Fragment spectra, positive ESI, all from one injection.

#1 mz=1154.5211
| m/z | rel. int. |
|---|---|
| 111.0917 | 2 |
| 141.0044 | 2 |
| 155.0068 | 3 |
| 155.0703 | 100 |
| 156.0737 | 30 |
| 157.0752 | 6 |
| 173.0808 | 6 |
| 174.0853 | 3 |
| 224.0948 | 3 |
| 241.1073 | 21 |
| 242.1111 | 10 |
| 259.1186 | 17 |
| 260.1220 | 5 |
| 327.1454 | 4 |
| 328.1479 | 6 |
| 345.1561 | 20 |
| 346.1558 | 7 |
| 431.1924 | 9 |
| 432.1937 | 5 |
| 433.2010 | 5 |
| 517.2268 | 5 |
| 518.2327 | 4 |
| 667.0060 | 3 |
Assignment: Ion formula probably C52H84NO27+. Confidence 0.88. RT = 9.7 min.
Peak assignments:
  m/z 155.0703 C8H11O3+
  m/z 173.0808 C8H13O4+
  m/z 241.1073 C12H17O5+
  m/z 259.1186 C12H19O6+
  m/z 345.1561 C19H23NO5+•
  m/z 431.1924 C20H31O10+
  m/z 433.2010 C27H29O5+
  m/z 517.2268 C24H37O12+

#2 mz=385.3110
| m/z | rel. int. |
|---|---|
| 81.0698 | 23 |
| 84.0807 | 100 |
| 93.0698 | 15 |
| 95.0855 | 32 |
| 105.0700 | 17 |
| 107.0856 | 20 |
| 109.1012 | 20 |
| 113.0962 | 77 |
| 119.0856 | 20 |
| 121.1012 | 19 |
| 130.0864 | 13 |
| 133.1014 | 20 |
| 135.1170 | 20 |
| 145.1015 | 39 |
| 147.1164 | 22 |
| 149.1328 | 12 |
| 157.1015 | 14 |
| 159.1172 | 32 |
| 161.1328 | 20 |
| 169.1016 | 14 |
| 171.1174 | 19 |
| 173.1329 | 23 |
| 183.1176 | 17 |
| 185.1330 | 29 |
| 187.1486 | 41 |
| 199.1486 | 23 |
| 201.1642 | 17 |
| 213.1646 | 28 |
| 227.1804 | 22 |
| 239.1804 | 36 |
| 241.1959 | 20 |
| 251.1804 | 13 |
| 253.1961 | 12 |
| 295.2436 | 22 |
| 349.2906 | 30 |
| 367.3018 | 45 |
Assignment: Losses from the precursor: 2 H2O to 349.2906. Small ions: 173.1329 C13H17+, 171.1174 C13H15+, 169.1016 C13H13+, 161.1328 C12H17+, 159.1172 C12H15+, 157.1015 C12H13+, 149.1328 C11H17+, 147.1164 C11H15+, 145.1015 C11H13+, 135.1170 C10H15+, 133.1014 C10H13+, 130.0864 C6H12NO2+, 121.1012 C9H13+, 119.0856 C9H11+, 113.0962 C7H13O+, 109.1012 C8H13+, 107.0856 C8H11+, 105.0700 C8H9+, 95.0855 C7H11+, 93.0698 C7H9+, 84.0807 C5H10N+, 81.0698 C6H9+. RT = 9.7 min

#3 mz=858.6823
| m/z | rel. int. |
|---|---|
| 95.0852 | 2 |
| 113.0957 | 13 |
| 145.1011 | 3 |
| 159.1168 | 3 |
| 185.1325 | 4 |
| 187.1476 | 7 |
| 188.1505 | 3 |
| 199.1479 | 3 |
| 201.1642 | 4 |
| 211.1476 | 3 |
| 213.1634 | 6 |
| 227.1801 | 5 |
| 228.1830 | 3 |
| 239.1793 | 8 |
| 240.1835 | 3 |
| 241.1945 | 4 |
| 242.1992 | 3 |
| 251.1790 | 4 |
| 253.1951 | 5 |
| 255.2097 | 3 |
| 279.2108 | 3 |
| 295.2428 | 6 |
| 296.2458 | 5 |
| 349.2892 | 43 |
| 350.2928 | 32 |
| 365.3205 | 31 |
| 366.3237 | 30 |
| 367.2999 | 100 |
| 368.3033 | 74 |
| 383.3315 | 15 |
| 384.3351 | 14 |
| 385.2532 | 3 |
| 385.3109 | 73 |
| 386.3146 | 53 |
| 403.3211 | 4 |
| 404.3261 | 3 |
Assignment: Ion formula probably C52H92NO8+. Another ion of the same compound would help confirm this. Confidence 0.79. RT = 9.7 min.
Peak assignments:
  m/z 113.0957 C7H13O+
  m/z 187.1476 C14H19+
  m/z 213.1634 C16H21+
  m/z 227.1801 C17H23+
  m/z 239.1793 C18H23+
  m/z 241.1945 C18H25+
  m/z 253.1951 C19H25+
  m/z 295.2428 C22H31+
  m/z 349.2892 C26H37+
  m/z 365.3205 C27H41+
  m/z 367.2999 C26H39O+
  m/z 383.3315 C27H43O+
  m/z 385.3109 C26H41O2+
  m/z 403.3211 C26H43O3+

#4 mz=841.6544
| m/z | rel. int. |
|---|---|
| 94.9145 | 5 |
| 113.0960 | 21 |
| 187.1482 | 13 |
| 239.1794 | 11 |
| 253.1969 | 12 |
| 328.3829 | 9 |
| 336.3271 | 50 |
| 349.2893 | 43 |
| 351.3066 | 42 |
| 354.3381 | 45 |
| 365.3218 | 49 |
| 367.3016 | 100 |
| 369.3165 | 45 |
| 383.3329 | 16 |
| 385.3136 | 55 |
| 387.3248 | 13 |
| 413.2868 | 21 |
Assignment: Ion formula C52H89O8+; adduct and structure open. A better scan would help confirm this. RT = 9.7 min

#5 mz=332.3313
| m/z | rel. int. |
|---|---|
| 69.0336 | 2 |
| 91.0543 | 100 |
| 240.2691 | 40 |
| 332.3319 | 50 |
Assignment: Tentatively Benzyl-dimethyl-tetradecylammonium, CCCCCCCCCCCCCC[N+](C)(C)Cc1ccccc1 or a related isomer (C23H42N, [M]+). Confidence 0.60. RT = 9.8 min.
Peak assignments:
  m/z 91.0543 C7H7+
  m/z 240.2691 C16H34N+ (C7H8 lost)
  m/z 332.3319 precursor
Chance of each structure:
  Benzyl-dimethyl-tetradecylammonium, CCCCCCCCCCCCCC[N+](C)(C)Cc1ccccc1 as [M]+ 60%
  Piptamine(antibiotic), CCCCCCCCCCCCCCCN(C)Cc1ccccc1 as [M+H]+ 6%
  N-benzylhexadecan-1-amine, CCCCCCCCCCCCCCCCNCc1ccccc1 as [M+H]+ 4%
  other 30%

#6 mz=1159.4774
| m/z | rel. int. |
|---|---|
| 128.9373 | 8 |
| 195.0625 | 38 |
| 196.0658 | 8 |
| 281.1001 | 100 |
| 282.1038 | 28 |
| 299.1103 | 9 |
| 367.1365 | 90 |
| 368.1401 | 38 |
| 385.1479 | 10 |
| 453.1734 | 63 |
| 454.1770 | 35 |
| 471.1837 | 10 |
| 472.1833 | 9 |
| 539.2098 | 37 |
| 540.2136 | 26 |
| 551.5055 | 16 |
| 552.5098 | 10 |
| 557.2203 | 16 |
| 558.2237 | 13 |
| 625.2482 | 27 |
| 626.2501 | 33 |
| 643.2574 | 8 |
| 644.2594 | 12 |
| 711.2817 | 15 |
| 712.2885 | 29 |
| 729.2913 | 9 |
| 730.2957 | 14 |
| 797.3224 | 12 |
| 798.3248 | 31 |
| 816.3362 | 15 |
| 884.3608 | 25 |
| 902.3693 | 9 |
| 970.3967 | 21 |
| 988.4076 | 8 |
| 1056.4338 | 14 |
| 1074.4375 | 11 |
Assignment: Likely formula C52H80O27 ([M+Na]+, ion C52H80NaO27+). Confidence 0.81. RT = 9.8 min.
Peak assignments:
  m/z 195.0625 C8H12NaO4+
  m/z 281.1001 C12H18NaO6+
  m/z 299.1103 C12H20NaO7+
  m/z 367.1365 C16H24NaO8+
  m/z 385.1479 C16H26NaO9+
  m/z 453.1734 C20H30NaO10+
  m/z 471.1837 C20H32NaO11+
  m/z 643.2574 C28H44NaO15+
  m/z 711.2817 C32H48NaO16+
  m/z 816.3362 C36H57NaO19+•
Chance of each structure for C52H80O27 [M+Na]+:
  CC(O)CC(=O)OC(C)CC(=O)OC(C)CC(=O)OC(C)CC(=O)OC(C)CC(=O)OC(C)CC(=O)OC(C)CC(=O)OC(C)CC(=O)OC(C)CC(=O)OC(C)CC(=O)OC(C)CC(=O)OC(C)CC(=O)OC(C)CC(=O)O (in silico) 18%
  other 82%

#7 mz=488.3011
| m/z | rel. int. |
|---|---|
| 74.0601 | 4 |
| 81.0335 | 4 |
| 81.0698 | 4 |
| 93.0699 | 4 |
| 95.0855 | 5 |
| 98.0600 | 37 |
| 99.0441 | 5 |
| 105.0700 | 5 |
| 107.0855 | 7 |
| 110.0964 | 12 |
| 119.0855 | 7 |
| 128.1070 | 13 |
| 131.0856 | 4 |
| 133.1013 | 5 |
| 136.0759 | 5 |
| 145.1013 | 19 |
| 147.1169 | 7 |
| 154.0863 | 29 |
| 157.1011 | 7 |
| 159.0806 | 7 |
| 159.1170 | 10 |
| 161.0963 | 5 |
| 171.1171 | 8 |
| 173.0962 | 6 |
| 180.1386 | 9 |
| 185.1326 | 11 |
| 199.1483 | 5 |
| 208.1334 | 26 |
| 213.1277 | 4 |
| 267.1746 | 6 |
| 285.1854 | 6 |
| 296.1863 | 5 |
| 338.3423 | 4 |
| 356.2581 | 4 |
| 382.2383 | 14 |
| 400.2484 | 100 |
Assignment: Likely formula C28H41NO6 ([M+H]+, ion C28H42NO6+). Confidence 0.81. RT = 9.8 min.
Peak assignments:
  m/z 81.0335 C5H5O+
  m/z 81.0698 C6H9+
  m/z 93.0699 C7H9+
  m/z 95.0855 C7H11+
  m/z 98.0600 C5H8NO+
  m/z 99.0441 C5H7O2+
  m/z 105.0700 C8H9+
  m/z 107.0855 C8H11+
  m/z 110.0964 C7H12N+
  m/z 119.0855 C9H11+
  m/z 128.1070 C7H14NO+
  m/z 131.0856 C10H11+
  m/z 133.1013 C10H13+
  m/z 136.0759 C8H10NO+
  m/z 145.1013 C11H13+
  m/z 147.1169 C11H15+
  m/z 154.0863 C8H12NO2+
  m/z 157.1011 C12H13+
  m/z 159.0806 C11H11O+
  m/z 159.1170 C12H15+
  m/z 161.0963 C11H13O+
  m/z 171.1171 C13H15+
  m/z 173.0962 C12H13O+
  m/z 180.1386 C11H18NO+
  m/z 185.1326 C14H17+
  m/z 199.1483 C15H19+
  m/z 208.1334 C12H18NO2+
  m/z 213.1277 C15H17O+
  m/z 267.1746 C19H23O+
  m/z 285.1854 C19H25O2+
  m/z 296.1863 C16H26NO4+
  m/z 356.2581 C23H34NO2+
  m/z 382.2383 C24H32NO3+
  m/z 400.2484 C24H34NO4+ (C4H8O2 lost)
Chance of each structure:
  CC(=O)OC(C)C=CC(=O)NC1CC(C)C(CC=C(C)C=CC2OC(C)(C)CC3(CO3)C2O)OC1C as [M+H-H2O]+ 8%
  CC(C=CC1CC(C)=CC(=O)O1)=CCC1OC(C)C(NC(=O)C=CC(C)OC(=O)C(C)C)CC1C as [M+H]+ (in silico) 8%
  CCC(=O)CC1CC2(CO2)C(O)C(C=CC(C)=CCC2OC(C)C(NC(=O)C=CC(C)O)CC2C)O1 as [M+H-H2O]+ 4%
  other 80%

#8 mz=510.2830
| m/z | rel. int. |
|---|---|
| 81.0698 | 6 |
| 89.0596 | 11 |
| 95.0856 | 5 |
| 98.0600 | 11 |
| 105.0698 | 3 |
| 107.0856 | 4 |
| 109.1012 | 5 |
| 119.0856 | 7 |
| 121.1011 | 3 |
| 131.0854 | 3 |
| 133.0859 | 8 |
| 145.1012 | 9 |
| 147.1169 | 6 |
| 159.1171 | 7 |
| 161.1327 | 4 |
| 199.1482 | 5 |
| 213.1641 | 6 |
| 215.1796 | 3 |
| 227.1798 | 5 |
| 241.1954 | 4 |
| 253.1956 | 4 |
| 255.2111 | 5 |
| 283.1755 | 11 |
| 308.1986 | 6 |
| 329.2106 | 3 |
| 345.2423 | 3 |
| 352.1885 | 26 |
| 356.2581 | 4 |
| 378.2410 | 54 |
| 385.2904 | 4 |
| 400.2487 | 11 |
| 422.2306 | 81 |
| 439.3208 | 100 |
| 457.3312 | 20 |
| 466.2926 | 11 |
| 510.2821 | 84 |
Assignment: Likely formula C28H41NO6 ([M+Na]+, ion C28H41NNaO6+). Another ion of the same compound would help confirm this. Confidence 0.76. RT = 9.8 min.
Peak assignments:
  m/z 81.0698 C6H9+
  m/z 95.0856 C7H11+
  m/z 98.0600 C5H8NO+
  m/z 107.0856 C8H11+
  m/z 109.1012 C8H13+
  m/z 119.0856 C9H11+
  m/z 145.1012 C11H13+
  m/z 147.1169 C11H15+
  m/z 159.1171 C12H15+
  m/z 199.1482 C15H19+
  m/z 213.1641 C16H21+
  m/z 227.1798 C17H23+
  m/z 255.2111 C19H27+
  m/z 308.1986 C19H27NNaO+
  m/z 352.1885 C20H27NNaO3+
  m/z 356.2581 C23H34NO2+
  m/z 378.2410 C23H33NNaO2+
  m/z 400.2487 C24H34NO4+
  m/z 422.2306 C24H33NNaO4+ (C4H8O2 lost)
  m/z 466.2926 C27H41NNaO4+ (CO2 lost)
  m/z 510.2821 precursor

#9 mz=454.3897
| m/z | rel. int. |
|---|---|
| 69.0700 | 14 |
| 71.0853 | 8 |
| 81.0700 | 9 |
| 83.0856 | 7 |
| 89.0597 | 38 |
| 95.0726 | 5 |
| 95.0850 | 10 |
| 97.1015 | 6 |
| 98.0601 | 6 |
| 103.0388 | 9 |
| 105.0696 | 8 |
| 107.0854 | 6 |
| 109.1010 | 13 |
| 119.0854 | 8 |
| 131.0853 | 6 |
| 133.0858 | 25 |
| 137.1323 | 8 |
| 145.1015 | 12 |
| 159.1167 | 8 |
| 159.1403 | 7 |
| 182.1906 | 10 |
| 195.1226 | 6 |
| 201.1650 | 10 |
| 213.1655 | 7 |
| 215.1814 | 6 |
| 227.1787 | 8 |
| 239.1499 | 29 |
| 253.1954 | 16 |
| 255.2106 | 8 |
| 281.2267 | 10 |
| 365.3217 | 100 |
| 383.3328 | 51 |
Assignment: Tentatively 5beta-cholestane-3alpha,7alpha,12alpha,26-tetrol, CC(CO)CCCC(C)C1CCC2C3C(O)CC4CC(O)CCC4(C)C3CC(O)C12C or a related isomer (C27H48O4, [M+NH4]+). Confidence 0.58. RT = 9.8 min.
Peak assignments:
  m/z 69.0700 C5H9+
  m/z 71.0853 C5H11+
  m/z 81.0700 C6H9+
  m/z 83.0856 C6H11+
  m/z 95.0850 C7H11+
  m/z 97.1015 C7H13+
  m/z 103.0388 C4H7O3+
  m/z 105.0696 C8H9+
  m/z 107.0854 C8H11+
  m/z 109.1010 C8H13+
  m/z 119.0854 C9H11+
  m/z 131.0853 C10H11+
  m/z 137.1323 C10H17+
  m/z 145.1015 C11H13+
  m/z 159.1167 C12H15+
  m/z 182.1906 C12H24N+
  m/z 227.1787 C17H23+
  m/z 365.3217 C27H41+ (H11NO4 lost)
Chance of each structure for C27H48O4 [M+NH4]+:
  5beta-cholestane-3alpha,7alpha,12alpha,26-tetrol, CC(CO)CCCC(C)C1CCC2C3C(O)CC4CC(O)CCC4(C)C3CC(O)C12C 19%
  Cholestane-3,7,12,25-tetrol, CC(CCCC(C)(C)O)C1CCC2C3C(O)CC4CC(O)CCC4(C)C3CC(O)C12C 9%
  CC(C)CCC(O)C(C)C1CCC2C3C(O)CC4CC(O)CCC4(C)C3CC(O)C12C 9%
  5beta-Cholestane-3alpha,7alpha,12alpha,23-tetrol, CC(C)CC(O)CC(C)C1CCC2C3C(O)CC4CC(O)CCC4(C)C3CC(O)C12C 4%
  other 59%

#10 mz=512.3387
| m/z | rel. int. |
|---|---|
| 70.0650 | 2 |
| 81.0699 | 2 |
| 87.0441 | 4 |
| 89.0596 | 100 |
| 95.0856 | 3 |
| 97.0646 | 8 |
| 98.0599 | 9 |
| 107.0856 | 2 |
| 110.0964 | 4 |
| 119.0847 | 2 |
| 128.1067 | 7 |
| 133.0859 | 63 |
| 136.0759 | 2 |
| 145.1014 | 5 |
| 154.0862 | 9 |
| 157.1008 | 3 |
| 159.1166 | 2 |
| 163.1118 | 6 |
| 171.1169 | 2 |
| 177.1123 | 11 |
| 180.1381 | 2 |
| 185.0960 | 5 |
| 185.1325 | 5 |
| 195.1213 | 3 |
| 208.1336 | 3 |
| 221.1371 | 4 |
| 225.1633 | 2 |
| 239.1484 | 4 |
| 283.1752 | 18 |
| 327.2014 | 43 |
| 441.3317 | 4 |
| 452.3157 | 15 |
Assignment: Ion formula probably C31H46NO5+. Another ion of the same compound would help confirm this. Confidence 0.66. RT = 9.8 min.
Peak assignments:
  m/z 97.0646 C6H9O+
  m/z 98.0599 C5H8NO+
  m/z 110.0964 C7H12N+
  m/z 128.1067 C7H14NO+
  m/z 145.1014 C11H13+
  m/z 154.0862 C8H12NO2+
  m/z 163.1118 C11H15O+
  m/z 185.0960 C13H13O+
  m/z 185.1325 C14H17+
  m/z 452.3157 C29H42NO3+ (C2H4O2 lost)

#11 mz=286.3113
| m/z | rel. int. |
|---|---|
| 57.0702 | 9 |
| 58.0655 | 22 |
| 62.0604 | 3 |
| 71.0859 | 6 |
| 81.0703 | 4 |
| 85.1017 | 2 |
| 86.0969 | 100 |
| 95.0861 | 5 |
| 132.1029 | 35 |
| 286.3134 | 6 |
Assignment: Ion formula probably C18H40NO+. Confidence 0.86. RT = 9.8 min.
Peak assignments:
  m/z 57.0702 C4H9+
  m/z 58.0655 C3H8N+
  m/z 71.0859 C5H11+
  m/z 86.0969 C5H12N+
  m/z 95.0861 C7H11+
  m/z 286.3134 precursor

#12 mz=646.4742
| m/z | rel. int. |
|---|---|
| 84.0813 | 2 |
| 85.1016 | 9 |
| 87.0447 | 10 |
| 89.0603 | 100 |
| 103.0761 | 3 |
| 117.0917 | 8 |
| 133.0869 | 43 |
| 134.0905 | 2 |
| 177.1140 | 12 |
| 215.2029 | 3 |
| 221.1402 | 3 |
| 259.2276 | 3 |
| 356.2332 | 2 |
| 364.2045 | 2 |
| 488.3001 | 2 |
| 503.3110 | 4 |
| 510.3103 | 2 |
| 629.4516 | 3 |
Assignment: Tentatively CCCCCCCCCOCCOCCOCCOCCOCCOCCOCCOCCOCCOCCOCCO (C31H64O12, [M+NH4]+). Confidence 0.67. RT = 9.8 min.
Peak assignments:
  m/z 85.1016 C6H13+
  m/z 87.0447 C4H7O2+
  m/z 89.0603 C4H9O2+
  m/z 117.0917 C6H13O2+
  m/z 133.0869 C6H13O3+
  m/z 177.1140 C11H15NO+•
Chance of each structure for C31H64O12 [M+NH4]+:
  CCCCCCCCCOCCOCCOCCOCCOCCOCCOCCOCCOCCOCCOCCO 67%
  other 33%

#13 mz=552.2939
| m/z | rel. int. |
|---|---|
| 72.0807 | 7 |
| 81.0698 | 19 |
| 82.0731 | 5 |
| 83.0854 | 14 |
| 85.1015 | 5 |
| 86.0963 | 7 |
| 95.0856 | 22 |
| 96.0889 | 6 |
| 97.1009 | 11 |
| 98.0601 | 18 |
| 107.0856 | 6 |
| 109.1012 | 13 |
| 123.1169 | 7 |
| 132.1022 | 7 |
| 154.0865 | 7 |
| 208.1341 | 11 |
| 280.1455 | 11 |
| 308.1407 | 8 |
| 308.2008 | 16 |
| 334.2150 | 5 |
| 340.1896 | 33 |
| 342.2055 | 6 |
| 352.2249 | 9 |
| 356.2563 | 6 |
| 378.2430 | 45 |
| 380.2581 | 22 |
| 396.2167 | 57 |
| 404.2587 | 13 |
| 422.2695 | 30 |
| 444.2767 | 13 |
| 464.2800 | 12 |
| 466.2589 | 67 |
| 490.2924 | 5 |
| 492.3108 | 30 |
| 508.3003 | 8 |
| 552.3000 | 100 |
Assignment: Small ions: 154.0865 C8H12NO2+, 132.1022 C6H14NO2+, 123.1169 C9H15+, 109.1012 C8H13+, 107.0856 C8H11+, 98.0601 C5H8NO+, 97.1009 C7H13+, 95.0856 C7H11+, 86.0963 C5H12N+, 85.1015 C6H13+, 83.0854 C6H11+, 81.0698 C6H9+, 72.0807 C4H10N+. RT = 9.8 min

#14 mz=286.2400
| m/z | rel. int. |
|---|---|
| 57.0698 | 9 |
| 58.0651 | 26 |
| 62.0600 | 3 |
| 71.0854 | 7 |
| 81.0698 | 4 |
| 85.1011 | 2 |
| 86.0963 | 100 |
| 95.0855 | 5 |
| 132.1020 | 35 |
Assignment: Small ions: 86.0963 C5H12N+, 71.0854 C5H11+, 58.0651 C3H8N+, 57.0698 C4H9+. RT = 9.8 min

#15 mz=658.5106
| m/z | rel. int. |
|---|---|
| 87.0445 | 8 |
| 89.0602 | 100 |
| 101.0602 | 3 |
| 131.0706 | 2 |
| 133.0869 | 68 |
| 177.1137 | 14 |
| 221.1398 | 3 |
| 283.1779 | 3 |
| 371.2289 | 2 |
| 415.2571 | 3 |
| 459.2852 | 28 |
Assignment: Likely formula C33H68O11 ([M+NH4]+, ion C33H72NO11+). Likely class: Organooxygen compounds. Confidence 0.78. RT = 9.8 min.
Peak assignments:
  m/z 87.0445 C4H7O2+
  m/z 89.0602 C4H9O2+
  m/z 133.0869 C6H13O3+
Chance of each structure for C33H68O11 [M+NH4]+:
  C13-Alcohol-10-ethoxylate, CCCCCCCCCCCCCOCCOCCOCCOCCOCCOCCOCCOCCOCCOCCO 23%
  CCCCCCCCCCCC(C)OCCOCCOCCOCCOCCOCCOCCOCCOCCOCCO 20%
  CC(C)CCCCCCCCCCOCCOCCOCCOCCOCCOCCOCCOCCOCCOCCO 5%
  other 52%

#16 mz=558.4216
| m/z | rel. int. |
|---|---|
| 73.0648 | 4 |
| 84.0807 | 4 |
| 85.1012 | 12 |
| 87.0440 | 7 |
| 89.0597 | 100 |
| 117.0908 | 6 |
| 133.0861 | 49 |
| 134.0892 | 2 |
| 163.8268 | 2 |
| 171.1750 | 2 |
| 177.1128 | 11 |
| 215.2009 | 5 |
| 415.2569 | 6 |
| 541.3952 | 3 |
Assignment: Tentatively CCCCCCCCCOCCOCCOCCOCCOCCOCCOCCOCCOCCO (C27H56O10, [M+NH4]+). Confidence 0.69. RT = 9.8 min.
Peak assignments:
  m/z 73.0648 C4H9O+
  m/z 85.1012 C6H13+
  m/z 87.0440 C4H7O2+
  m/z 89.0597 C4H9O2+
  m/z 117.0908 C6H13O2+
  m/z 133.0861 C6H13O3+
  m/z 177.1128 C8H17O4+
  m/z 215.2009 C13H27O2+
Chance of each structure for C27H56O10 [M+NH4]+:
  CCCCCCCCCOCCOCCOCCOCCOCCOCCOCCOCCOCCO 69%
  other 31%

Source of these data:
Species: Burkholderia
Mass spectrometer: Orbitrap ID-X
Sample: medium: 2S4G; method: Orbitrap ID-X LC-MS/MS; extract: butanol
Project: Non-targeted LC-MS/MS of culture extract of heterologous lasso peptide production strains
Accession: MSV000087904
